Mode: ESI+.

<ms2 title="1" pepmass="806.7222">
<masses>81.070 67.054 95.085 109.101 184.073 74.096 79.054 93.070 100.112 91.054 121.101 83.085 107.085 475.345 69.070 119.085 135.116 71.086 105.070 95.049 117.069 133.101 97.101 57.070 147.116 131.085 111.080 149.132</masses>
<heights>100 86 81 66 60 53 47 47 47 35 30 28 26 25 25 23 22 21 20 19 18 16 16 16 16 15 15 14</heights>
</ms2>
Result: Fragments with one fitting formula: 149.132 C11H17+, 147.116 C11H15+, 135.116 C10H15+, 133.101 C10H13+, 131.085 C10H11+, 119.085 C9H11+, 117.069 C9H9+, 111.080 C7H11O+, 109.101 C8H13+, 107.085 C8H11+, 105.070 C8H9+, 100.112 C6H14N+, 97.101 C7H13+, 95.085 C7H11+, 95.049 C6H7O+, 93.070 C7H9+, 91.054 C7H7+, 83.085 C6H11+, 81.070 C6H9+, 79.054 C6H7+, 74.096 C4H12N+, 71.086 C5H11+, 69.070 C5H9+, 67.054 C5H7+, 57.070 C4H9+. Often a marker: 91.054 (benzyl or tropylium); isomers are possible. CE 27.5.

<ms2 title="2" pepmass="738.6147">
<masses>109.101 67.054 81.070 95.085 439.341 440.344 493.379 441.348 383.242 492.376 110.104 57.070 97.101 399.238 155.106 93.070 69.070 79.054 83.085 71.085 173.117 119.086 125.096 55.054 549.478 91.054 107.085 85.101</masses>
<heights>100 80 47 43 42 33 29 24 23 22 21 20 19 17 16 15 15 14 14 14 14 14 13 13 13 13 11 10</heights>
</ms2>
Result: Best ion formula, uncertain: C44H82NO7+. The selected precursor is its M+2 isotope peak. (p = 0.56). CE 27.5.

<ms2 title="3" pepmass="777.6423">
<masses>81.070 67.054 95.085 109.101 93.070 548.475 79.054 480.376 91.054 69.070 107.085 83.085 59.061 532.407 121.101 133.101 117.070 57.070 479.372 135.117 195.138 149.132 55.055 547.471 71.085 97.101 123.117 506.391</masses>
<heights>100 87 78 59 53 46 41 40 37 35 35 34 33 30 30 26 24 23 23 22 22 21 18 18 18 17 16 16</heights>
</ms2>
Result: Fragments with one fitting formula: 149.132 C11H17+, 135.117 C10H15+, 133.101 C10H13+, 117.070 C9H9+, 109.101 C8H13+, 107.085 C8H11+, 97.101 C7H13+, 95.085 C7H11+, 93.070 C7H9+, 91.054 C7H7+, 83.085 C6H11+, 81.070 C6H9+, 79.054 C6H7+, 71.085 C5H11+, 69.070 C5H9+, 67.054 C5H7+, 59.061 C2H7N2+, 57.070 C4H9+, 55.055 C4H7+. Often a marker: 91.054 (benzyl or tropylium); isomers are possible. CE 27.5.

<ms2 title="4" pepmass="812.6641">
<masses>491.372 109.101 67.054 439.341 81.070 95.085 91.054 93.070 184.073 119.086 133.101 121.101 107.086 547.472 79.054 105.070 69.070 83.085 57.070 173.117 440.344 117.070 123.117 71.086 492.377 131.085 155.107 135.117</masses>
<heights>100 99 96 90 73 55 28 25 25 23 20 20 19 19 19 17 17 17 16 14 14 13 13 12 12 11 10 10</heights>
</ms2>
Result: Fragments with one fitting formula: 173.117 C9H17O3+, 155.107 C9H15O2+, 135.117 C10H15+, 133.101 C10H13+, 131.085 C10H11+, 119.086 C9H11+, 117.070 C9H9+, 109.101 C8H13+, 107.086 C8H11+, 105.070 C8H9+, 95.085 C7H11+, 93.070 C7H9+, 91.054 C7H7+, 83.085 C6H11+, 81.070 C6H9+, 79.054 C6H7+, 71.086 C5H11+, 69.070 C5H9+, 67.054 C5H7+, 57.070 C4H9+. Often a marker: 91.054 (benzyl or tropylium); isomers are possible. CE 27.5.

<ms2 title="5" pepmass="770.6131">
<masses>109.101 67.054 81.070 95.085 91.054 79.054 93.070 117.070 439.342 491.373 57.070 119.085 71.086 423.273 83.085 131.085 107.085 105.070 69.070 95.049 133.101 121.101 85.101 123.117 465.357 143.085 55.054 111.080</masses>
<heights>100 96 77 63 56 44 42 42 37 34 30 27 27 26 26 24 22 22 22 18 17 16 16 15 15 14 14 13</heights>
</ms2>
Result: Best ion formula, uncertain: C44H84NO9+. The call may need more than this one scan. (p = 0.63). CE 27.5.
Fragment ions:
- 465.357 C28H49O5+
- 439.342 C26H47O5+
- 423.273 C24H39O6+
- 143.085 C11H11+
- 133.101 C10H13+
- 131.085 C10H11+
- 119.085 C9H11+
- 117.070 C9H9+
- 111.080 C7H11O+
- 109.101 C8H13+
- 107.085 C8H11+
- 105.070 C8H9+
- 95.085 C7H11+
- 95.049 C6H7O+
- 93.070 C7H9+
- 91.054 C7H7+
- 85.101 C6H13+
- 83.085 C6H11+
- 81.070 C6H9+
- 79.054 C6H7+
- 71.086 C5H11+
- 69.070 C5H9+
- 67.054 C5H7+
- 57.070 C4H9+
- 55.054 C4H7+

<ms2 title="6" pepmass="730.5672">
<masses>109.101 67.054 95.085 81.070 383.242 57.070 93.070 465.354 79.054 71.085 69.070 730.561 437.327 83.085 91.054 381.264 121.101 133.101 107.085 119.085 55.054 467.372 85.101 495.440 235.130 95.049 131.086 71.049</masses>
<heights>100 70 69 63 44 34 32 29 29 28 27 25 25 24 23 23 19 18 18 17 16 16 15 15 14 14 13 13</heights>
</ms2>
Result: Best ion formula, uncertain: C37H80NO12+. The call may need more than this one scan. (p = 0.59). CE 27.5.
Candidates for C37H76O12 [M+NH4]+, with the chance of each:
- CCCCCCCCCCCCCCCOCCOCCOCCOCCOCCOCCOCCOCCOCCOCCOCCO, p=0.24
- none of these, p=0.76
Fragment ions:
- 730.561 precursor
- 383.242 C21H35O6+
- 381.264 C22H37O5+
- 133.101 C10H13+
- 131.086 C10H11+
- 119.085 C9H11+
- 109.101 C8H13+
- 107.085 C8H11+
- 95.085 C7H11+
- 95.049 C6H7O+
- 93.070 C7H9+
- 91.054 C7H7+
- 85.101 C6H13+
- 83.085 C6H11+
- 81.070 C6H9+
- 79.054 C6H7+
- 71.085 C5H11+
- 71.049 C4H7O+
- 69.070 C5H9+
- 67.054 C5H7+
- 57.070 C4H9+
- 55.054 C4H7+

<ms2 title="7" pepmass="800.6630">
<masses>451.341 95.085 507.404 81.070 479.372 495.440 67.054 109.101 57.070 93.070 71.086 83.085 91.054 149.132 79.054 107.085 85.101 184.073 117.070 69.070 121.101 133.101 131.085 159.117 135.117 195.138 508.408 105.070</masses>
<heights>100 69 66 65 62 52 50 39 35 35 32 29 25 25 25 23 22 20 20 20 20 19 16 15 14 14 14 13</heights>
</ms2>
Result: Fragments with one fitting formula: 159.117 C12H15+, 149.132 C11H17+, 135.117 C10H15+, 133.101 C10H13+, 131.085 C10H11+, 117.070 C9H9+, 109.101 C8H13+, 107.085 C8H11+, 105.070 C8H9+, 95.085 C7H11+, 93.070 C7H9+, 91.054 C7H7+, 85.101 C6H13+, 83.085 C6H11+, 81.070 C6H9+, 79.054 C6H7+, 71.086 C5H11+, 69.070 C5H9+, 67.054 C5H7+, 57.070 C4H9+. Often a marker: 91.054 (benzyl or tropylium); isomers are possible. CE 27.5.

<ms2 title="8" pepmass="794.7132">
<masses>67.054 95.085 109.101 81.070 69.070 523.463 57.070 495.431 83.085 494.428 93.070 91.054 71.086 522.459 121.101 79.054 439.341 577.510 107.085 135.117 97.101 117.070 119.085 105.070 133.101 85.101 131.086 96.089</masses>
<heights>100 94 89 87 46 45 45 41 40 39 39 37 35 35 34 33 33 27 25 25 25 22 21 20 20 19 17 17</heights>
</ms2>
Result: Best ion formula, uncertain: C49H94NO6+. CE 27.5.

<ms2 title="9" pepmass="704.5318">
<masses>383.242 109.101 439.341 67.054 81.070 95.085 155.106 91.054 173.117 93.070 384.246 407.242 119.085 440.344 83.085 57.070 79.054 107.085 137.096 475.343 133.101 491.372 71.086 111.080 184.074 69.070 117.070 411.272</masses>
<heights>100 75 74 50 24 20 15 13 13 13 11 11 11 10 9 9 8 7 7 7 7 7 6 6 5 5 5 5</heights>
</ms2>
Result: Best ion formula, uncertain: C38H74NO10+. CE 27.5.
Fragment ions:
- 439.341 C26H47O5+
- 383.242 C21H35O6+
- 173.117 C9H17O3+
- 155.106 C9H15O2+
- 137.096 C9H13O+
- 133.101 C10H13+
- 119.085 C9H11+
- 117.070 C9H9+
- 111.080 C7H11O+
- 109.101 C8H13+
- 107.085 C8H11+
- 95.085 C7H11+
- 93.070 C7H9+
- 91.054 C7H7+
- 83.085 C6H11+
- 81.070 C6H9+
- 79.054 C6H7+
- 71.086 C5H11+
- 69.070 C5H9+
- 67.054 C5H7+
- 57.070 C4H9+

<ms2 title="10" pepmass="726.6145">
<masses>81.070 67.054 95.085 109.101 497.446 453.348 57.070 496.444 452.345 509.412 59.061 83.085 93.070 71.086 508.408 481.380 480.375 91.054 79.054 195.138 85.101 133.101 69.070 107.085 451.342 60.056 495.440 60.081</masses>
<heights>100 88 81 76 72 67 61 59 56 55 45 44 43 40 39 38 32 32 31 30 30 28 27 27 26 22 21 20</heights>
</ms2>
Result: Fragments with one fitting formula: 133.101 C10H13+, 109.101 C8H13+, 107.085 C8H11+, 95.085 C7H11+, 93.070 C7H9+, 91.054 C7H7+, 85.101 C6H13+, 83.085 C6H11+, 81.070 C6H9+, 79.054 C6H7+, 71.086 C5H11+, 69.070 C5H9+, 67.054 C5H7+, 60.081 C3H10N+, 59.061 C2H7N2+, 57.070 C4H9+. Often a marker: 91.054 (benzyl or tropylium); isomers are possible. CE 27.5.

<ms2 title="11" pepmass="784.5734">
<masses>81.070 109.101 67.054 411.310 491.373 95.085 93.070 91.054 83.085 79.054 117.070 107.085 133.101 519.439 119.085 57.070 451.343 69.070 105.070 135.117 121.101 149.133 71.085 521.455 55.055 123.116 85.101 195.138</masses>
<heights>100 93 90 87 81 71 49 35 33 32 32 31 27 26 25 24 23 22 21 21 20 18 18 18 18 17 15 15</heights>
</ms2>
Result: Fragments with one fitting formula: 135.117 C10H15+, 133.101 C10H13+, 119.085 C9H11+, 117.070 C9H9+, 109.101 C8H13+, 107.085 C8H11+, 105.070 C8H9+, 95.085 C7H11+, 93.070 C7H9+, 91.054 C7H7+, 85.101 C6H13+, 83.085 C6H11+, 81.070 C6H9+, 79.054 C6H7+, 71.085 C5H11+, 69.070 C5H9+, 67.054 C5H7+, 57.070 C4H9+, 55.055 C4H7+. Often a marker: 91.054 (benzyl or tropylium); isomers are possible. CE 27.5.

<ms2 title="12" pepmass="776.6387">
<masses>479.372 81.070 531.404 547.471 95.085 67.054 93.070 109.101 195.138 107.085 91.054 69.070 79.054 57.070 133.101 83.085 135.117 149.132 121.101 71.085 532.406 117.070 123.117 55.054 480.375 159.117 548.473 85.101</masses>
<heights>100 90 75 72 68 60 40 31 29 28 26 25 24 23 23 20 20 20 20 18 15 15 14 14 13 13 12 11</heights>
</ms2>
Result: Fragments with one fitting formula: 159.117 C12H15+, 149.132 C11H17+, 135.117 C10H15+, 133.101 C10H13+, 117.070 C9H9+, 109.101 C8H13+, 107.085 C8H11+, 95.085 C7H11+, 93.070 C7H9+, 91.054 C7H7+, 85.101 C6H13+, 83.085 C6H11+, 81.070 C6H9+, 79.054 C6H7+, 71.085 C5H11+, 69.070 C5H9+, 67.054 C5H7+, 57.070 C4H9+, 55.054 C4H7+. Often a marker: 91.054 (benzyl or tropylium); isomers are possible. CE 27.5.

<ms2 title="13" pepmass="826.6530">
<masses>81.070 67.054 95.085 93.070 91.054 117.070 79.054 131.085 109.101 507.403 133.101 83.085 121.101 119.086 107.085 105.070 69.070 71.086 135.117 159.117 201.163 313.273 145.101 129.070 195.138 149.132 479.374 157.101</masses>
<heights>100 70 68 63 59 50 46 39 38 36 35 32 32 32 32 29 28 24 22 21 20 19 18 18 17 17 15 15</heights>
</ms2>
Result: Fragments with one fitting formula: 159.117 C12H15+, 157.101 C12H13+, 149.132 C11H17+, 145.101 C11H13+, 135.117 C10H15+, 133.101 C10H13+, 131.085 C10H11+, 129.070 C10H9+, 119.086 C9H11+, 117.070 C9H9+, 109.101 C8H13+, 107.085 C8H11+, 105.070 C8H9+, 95.085 C7H11+, 93.070 C7H9+, 91.054 C7H7+, 83.085 C6H11+, 81.070 C6H9+, 79.054 C6H7+, 71.086 C5H11+, 69.070 C5H9+, 67.054 C5H7+. Often a marker: 91.054 (benzyl or tropylium); isomers are possible. CE 27.5.

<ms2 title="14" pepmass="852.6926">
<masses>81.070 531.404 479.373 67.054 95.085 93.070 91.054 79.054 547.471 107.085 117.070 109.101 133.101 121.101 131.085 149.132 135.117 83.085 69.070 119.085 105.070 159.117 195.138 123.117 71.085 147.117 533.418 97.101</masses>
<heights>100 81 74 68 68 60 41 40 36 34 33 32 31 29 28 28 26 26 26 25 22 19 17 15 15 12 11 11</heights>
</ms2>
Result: Fragments with one fitting formula: 159.117 C12H15+, 149.132 C11H17+, 147.117 C11H15+, 135.117 C10H15+, 133.101 C10H13+, 131.085 C10H11+, 119.085 C9H11+, 117.070 C9H9+, 109.101 C8H13+, 107.085 C8H11+, 105.070 C8H9+, 97.101 C7H13+, 95.085 C7H11+, 93.070 C7H9+, 91.054 C7H7+, 83.085 C6H11+, 81.070 C6H9+, 79.054 C6H7+, 71.085 C5H11+, 69.070 C5H9+, 67.054 C5H7+. Often a marker: 91.054 (benzyl or tropylium); isomers are possible. CE 27.5.

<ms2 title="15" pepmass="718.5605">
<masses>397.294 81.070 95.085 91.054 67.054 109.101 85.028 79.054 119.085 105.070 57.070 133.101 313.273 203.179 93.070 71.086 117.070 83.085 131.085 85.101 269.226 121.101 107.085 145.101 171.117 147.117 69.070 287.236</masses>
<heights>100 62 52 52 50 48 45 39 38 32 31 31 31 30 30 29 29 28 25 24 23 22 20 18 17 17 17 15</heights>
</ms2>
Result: Ranked ion formulas (unconfirmed): C43H76NO7+ (100% of fragment height). If right, neutral C43H75NO7, [M+H]+. If C43H76NO7+: peaks explained: 397.294 C23H41O5+, 313.273 C19H37O3+, 287.236 C20H31O+, 269.226 C20H29+, 203.179 C15H23+, 171.117 C13H15+, 147.117 C11H15+, 145.101 C11H13+, 133.101 C10H13+, 131.085 C10H11+, 119.085 C9H11+, 117.070 C9H9+, 109.101 C8H13+, 107.085 C8H11+, 105.070 C8H9+, 95.085 C7H11+, 93.070 C7H9+, 91.054 C7H7+, 85.101 C6H13+, 85.028 C4H5O2+, 83.085 C6H11+, 81.070 C6H9+, 79.054 C6H7+, 71.086 C5H11+, 69.070 C5H9+, 67.054 C5H7+, 57.070 C4H9+. CE 27.5.
